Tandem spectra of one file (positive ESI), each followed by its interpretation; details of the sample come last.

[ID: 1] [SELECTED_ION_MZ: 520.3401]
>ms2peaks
{104.105, 0.22} "C5H14NO+"
{106.049, 0.06} "C3H8NO3+"
{146.983, 0.22} "C4H4O4P+"
{184.073, 0.82} "C5H15NO4P+"
{313.274, 0.15} "C19H37O3+"
{337.271, 0.08} "C21H37O3+"
{459.246, 0.13}
{517.315, 0.06}
{518.322, 0.56}
{520.340, 1.00} "C26H51NO7P+ (precursor)"
//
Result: C26H51NO7P+; most likely C26H50NO7P as [M+H]+. No structure assigned. Likely class: Glycerophospholipids. Estimated probability 0.78. It comes off at 8.3 min.

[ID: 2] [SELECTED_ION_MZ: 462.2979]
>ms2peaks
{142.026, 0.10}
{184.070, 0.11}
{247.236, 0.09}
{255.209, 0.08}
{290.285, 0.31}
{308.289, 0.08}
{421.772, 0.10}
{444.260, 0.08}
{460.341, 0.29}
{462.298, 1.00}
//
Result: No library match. Formula: undetermined. It comes off at 8.4 min.

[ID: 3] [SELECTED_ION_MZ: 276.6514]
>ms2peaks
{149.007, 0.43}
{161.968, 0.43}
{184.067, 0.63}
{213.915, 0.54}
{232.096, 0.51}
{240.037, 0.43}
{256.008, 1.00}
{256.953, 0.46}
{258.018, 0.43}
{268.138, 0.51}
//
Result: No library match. Formula: undetermined. It comes off at 8.5 min.

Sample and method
Sample origin: Mus musculus
Mass spectrometer: Bruker impact HD (Q-TOF)
Study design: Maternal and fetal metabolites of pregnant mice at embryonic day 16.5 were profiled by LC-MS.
Sample metadata: time: embryonic day 16.5
Project: Maternal and fetal metabolites GF/SPF E16.5 (mouse)
Tags: Fetomaternal, Germ-Free, Pregnancy, Microbiome
Repository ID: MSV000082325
